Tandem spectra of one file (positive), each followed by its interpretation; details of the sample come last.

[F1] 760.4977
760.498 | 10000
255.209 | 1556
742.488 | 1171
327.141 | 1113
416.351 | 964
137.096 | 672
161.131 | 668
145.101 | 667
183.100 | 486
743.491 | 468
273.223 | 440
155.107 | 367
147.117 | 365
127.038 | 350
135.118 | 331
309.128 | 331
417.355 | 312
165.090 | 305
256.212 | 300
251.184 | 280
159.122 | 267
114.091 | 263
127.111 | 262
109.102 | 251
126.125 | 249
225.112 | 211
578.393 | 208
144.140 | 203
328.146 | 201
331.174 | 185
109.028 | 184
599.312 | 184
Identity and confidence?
Ion formula probably C43H70NO10+. Confidence 0.60. Observed at 4.1 min.
Fragment ions: 760.498 = precursor | 742.488 = C43H68NO9+ (H2O lost) | 578.393 = C29H56NO10+ (C14H14 lost) | 331.174 = C16H27O7+ | 309.128 = C23H17O+ | 251.184 = C12H27O5+ | 225.112 = C12H17O4+ | 165.090 = C10H13O2+ | 155.107 = C9H15O2+ | 145.101 = C11H13+ | 137.096 = C9H13O+ | 127.111 = C8H15O+ | 114.091 = C6H12NO+ | 109.102 = C8H13+ | 109.028 = C6H5O2+

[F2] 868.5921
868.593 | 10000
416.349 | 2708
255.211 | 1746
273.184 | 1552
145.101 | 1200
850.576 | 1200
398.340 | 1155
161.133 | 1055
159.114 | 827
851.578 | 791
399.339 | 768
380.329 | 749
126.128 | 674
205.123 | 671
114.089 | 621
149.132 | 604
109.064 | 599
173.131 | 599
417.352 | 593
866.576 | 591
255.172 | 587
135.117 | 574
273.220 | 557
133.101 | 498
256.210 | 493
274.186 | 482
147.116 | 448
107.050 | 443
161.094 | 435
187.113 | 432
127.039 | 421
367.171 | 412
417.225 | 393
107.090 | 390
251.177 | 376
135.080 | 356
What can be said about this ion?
Low-mass fragments fit 145.101 C11H13+, 135.117 C10H15+, 107.050 C7H7O+. Observed at 4.1 min.

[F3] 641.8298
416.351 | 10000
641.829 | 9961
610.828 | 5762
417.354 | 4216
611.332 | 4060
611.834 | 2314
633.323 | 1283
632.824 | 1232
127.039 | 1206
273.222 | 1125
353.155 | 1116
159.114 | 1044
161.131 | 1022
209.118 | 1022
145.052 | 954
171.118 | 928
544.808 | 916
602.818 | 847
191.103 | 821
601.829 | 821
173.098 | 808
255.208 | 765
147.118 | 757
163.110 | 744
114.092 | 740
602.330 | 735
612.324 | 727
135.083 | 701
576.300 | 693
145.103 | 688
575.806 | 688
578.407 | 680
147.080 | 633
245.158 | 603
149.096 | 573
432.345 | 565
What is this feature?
Low-mass fragments fit 171.118 C13H15+, 114.092 C6H12NO+. Observed at 4.0 min.

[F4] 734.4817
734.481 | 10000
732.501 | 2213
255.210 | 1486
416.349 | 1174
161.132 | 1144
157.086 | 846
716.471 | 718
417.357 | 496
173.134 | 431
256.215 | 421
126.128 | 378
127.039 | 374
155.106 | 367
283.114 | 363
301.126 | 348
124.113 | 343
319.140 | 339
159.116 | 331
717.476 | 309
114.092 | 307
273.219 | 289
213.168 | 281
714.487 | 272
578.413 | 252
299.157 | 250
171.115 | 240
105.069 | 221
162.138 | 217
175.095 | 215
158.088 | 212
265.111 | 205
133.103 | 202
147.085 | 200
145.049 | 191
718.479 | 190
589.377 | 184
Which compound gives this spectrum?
Losses from the precursor: H2O to 716.471. Low-mass fragments fit 124.113 C8H14N+, 114.092 C6H12NO+, 105.069 C8H9+. Observed at 3.9 min.

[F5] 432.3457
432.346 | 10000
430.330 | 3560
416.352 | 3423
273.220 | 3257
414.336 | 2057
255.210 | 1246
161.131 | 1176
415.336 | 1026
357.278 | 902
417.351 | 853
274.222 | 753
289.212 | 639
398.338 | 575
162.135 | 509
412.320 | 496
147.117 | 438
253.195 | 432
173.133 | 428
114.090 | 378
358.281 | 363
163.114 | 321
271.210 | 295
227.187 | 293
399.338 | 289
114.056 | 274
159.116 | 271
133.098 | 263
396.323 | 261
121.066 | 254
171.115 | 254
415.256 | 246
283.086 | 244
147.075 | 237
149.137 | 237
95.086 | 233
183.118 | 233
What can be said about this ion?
Likely formula C27H45NO3 ([M+H]+, ion C27H46NO3+). Observed at 4.0 min.

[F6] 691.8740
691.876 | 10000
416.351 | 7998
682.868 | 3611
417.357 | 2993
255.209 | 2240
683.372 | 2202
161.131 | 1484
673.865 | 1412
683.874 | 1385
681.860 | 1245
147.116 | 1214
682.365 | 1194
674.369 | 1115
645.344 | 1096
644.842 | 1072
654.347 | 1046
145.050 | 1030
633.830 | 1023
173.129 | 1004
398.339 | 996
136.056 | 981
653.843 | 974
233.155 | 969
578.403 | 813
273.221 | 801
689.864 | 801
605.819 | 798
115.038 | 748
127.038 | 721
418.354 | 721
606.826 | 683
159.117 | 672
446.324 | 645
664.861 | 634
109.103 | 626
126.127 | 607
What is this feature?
Losses from the precursor: H2O to 673.865. Low-mass fragments fit 159.117 C12H15+. Observed at 3.9 min.

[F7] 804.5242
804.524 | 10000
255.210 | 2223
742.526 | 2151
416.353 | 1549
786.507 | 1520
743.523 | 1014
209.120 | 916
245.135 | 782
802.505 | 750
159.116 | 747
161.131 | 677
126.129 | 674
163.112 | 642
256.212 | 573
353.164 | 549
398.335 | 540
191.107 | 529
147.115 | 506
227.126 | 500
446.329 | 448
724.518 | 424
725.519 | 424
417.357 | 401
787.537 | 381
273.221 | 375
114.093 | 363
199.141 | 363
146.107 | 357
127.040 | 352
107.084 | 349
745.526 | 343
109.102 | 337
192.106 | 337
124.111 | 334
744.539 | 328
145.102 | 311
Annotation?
Low-mass fragments fit 163.112 C11H15O+, 145.102 C11H13+, 109.102 C8H13+. Observed at 4.0 min.

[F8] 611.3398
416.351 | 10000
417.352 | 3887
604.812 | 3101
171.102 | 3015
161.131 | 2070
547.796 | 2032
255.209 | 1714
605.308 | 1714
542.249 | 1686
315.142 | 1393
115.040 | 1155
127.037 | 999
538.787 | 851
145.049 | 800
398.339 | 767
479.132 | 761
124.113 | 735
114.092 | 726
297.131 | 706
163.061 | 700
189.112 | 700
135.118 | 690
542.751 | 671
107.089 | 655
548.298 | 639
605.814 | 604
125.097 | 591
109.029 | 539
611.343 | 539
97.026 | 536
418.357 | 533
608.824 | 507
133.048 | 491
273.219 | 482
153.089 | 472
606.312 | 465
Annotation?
Low-mass fragments fit 135.118 C10H15+, 124.113 C8H14N+, 114.092 C6H12NO+. Observed at 4.0 min.

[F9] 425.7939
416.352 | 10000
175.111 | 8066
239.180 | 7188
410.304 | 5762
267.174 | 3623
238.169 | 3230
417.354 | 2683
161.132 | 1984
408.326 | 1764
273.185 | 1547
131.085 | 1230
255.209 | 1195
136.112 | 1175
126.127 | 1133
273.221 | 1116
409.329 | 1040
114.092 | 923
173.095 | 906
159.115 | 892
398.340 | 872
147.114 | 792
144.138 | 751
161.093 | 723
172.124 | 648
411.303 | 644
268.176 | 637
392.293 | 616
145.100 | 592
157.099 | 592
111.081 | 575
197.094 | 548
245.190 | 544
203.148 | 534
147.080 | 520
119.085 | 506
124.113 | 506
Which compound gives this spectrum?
Low-mass fragments fit 136.112 C9H14N+, 124.113 C8H14N+, 119.085 C9H11+, 114.092 C6H12NO+, 111.081 C7H11O+. Observed at 4.1 min.

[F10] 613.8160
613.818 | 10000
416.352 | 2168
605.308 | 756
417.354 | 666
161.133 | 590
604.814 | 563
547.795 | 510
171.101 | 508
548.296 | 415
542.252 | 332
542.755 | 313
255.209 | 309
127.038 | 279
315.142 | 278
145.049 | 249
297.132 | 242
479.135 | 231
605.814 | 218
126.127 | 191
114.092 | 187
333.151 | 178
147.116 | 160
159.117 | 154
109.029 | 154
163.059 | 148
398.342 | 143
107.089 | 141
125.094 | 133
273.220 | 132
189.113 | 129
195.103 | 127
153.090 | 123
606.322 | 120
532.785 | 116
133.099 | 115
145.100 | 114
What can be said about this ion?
Low-mass fragments fit 159.117 C12H15+, 114.092 C6H12NO+. Observed at 4.0 min.

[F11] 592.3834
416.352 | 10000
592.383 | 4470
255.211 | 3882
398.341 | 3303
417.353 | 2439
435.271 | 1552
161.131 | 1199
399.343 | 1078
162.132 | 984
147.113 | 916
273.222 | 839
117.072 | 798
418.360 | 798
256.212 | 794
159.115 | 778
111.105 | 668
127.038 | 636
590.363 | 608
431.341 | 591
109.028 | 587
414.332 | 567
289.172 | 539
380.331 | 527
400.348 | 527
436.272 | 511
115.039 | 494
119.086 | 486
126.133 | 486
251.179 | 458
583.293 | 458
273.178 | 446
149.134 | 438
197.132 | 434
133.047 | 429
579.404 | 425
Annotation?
Likely formula C33H53NO8 ([M+H]+, ion C33H54NO8+). Confidence 0.80. Observed at 3.9 min.
Fragment ions: 592.383 = precursor | 435.271 = C25H39O6+ (C8H15NO2 lost) | 398.341 = C27H44NO+ (C6H10O7 lost) | 380.331 = C27H42N+ | 251.179 = C19H23+ | 197.132 = C15H17+ | 119.086 = C9H11+ | 115.039 = C5H7O3+ | 109.028 = C6H5O2+
Candidates for C33H53NO8 [M+H]+, with the chance of each: CC1CCC2(NC1)OC1CC3C4CCC5CC(OC6OC(C(=O)O)C(O)C(O)C6O)CCC5(C)C4CCC3(C)C1C2C (in silico) 0.14 | not listed 0.86

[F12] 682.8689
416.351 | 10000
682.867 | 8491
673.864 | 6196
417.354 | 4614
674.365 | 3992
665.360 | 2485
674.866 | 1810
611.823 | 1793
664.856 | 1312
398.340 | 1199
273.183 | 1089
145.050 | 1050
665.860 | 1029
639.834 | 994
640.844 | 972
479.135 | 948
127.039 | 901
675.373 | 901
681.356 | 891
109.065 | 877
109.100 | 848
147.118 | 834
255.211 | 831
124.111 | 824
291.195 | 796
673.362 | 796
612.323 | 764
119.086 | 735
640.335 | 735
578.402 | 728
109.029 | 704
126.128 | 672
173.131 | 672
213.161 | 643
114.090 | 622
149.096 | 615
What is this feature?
Losses from the precursor: H2O to 664.856. Low-mass fragments fit 119.086 C9H11+, 109.065 C7H9O+. Observed at 4.1 min.

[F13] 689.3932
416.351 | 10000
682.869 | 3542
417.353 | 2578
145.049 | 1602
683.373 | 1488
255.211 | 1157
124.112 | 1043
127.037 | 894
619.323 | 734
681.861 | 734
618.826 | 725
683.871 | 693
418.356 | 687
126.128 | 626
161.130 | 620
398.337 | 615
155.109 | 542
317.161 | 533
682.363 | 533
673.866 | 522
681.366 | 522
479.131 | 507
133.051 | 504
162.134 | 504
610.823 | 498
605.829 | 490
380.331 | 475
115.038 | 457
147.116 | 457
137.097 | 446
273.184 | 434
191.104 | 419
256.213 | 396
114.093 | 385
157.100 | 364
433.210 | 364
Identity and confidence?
Low-mass fragments fit 124.112 C8H14N+. Observed at 4.0 min.

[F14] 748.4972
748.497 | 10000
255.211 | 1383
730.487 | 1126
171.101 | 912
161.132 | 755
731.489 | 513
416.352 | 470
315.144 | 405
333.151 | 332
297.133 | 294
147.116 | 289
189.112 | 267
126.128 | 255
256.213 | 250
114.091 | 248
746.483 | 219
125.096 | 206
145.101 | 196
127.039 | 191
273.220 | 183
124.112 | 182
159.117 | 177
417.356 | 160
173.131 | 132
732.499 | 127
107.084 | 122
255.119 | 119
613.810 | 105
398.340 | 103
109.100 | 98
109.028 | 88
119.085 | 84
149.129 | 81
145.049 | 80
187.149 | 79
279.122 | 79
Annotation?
Ion formula probably C42H70NO10+. Confidence 0.70. Observed at 4.0 min.
Fragment ions: 748.497 = precursor | 730.487 = C42H68NO9+ (H2O lost) | 398.340 = C27H44NO+ | 315.144 = C15H23O7+ | 297.133 = C15H21O6+ | 279.122 = C15H19O5+ | 255.119 = C20H15+ | 189.112 = C9H17O4+ | 187.149 = C14H19+ | 173.131 = C13H17+ | 171.101 = C9H15O3+ | 159.117 = C12H15+ | 145.101 = C11H13+ | 125.096 = C8H13O+ | 124.112 = C8H14N+ | 119.085 = C9H11+ | 114.091 = C6H12NO+ | 109.028 = C6H5O2+

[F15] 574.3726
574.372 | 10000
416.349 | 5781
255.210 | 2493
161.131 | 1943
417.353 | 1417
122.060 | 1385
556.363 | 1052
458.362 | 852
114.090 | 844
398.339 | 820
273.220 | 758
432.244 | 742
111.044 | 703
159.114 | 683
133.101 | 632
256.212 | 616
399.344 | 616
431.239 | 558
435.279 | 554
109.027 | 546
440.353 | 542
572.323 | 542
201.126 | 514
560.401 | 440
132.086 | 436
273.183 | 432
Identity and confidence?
Ion formula probably C33H52NO7+. Confidence 0.59. Observed at 4.0 min.
Fragment ions: 574.372 = precursor | 556.363 = C33H50NO6+ (H2O lost) | 458.362 = C29H48NO3+ (C4H4O4 lost) | 440.353 = C29H46NO2+ (C4H6O5 lost) | 431.239 = C25H35O6+ (C8H17NO lost) | 399.344 = C24H47O4+ (C9H5NO3 lost) | 398.339 = C27H44NO+ (C6H8O6 lost) | 273.183 = C18H25O2+ | 201.126 = C14H17O+ | 133.101 = C10H13+ | 122.060 = C7H8NO+ | 114.090 = C6H12NO+ | 111.044 = C6H7O2+

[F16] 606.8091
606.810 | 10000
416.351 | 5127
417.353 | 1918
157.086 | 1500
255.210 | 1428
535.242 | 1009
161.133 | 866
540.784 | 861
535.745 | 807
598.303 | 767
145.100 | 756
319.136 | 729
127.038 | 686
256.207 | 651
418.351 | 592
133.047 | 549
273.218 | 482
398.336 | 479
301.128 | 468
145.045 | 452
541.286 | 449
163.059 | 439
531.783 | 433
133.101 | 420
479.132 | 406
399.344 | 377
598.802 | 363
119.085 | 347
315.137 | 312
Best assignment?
Low-mass fragments fit 133.101 C10H13+. Observed at 3.9 min.

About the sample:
Sample origin: Solanum lycopersicum
MS platform: maXis
Study design: Untargeted LC-MS/MS metabolomics of dissected aerial tissues (leaf, stem, flower, fruit, petiole) of tomato, pepper and Bluewitch nightshade plants, to map metabolite distribution across plant parts for 3D imaging. Tissue types are compared within each species.
Material: dead petiole
Method: maXis QTOF, C18, positive mode
Data set: 3D Nightshade MaXis
